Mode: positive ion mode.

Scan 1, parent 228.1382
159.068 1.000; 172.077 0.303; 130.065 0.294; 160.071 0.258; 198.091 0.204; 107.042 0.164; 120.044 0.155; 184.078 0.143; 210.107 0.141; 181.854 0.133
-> C15H18NO+; most likely C15H17NO as [M+H]+. No structure assigned. Some main peaks are unassigned, so the spectrum may be mixed. Retention time: 4.7 min.

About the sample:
Study organism: Homo sapiens
MS platform: maXis
Preparation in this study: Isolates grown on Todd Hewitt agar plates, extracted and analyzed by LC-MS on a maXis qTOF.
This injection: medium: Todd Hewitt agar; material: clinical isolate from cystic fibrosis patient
Study: CF Strains Todd Hewitt Agar
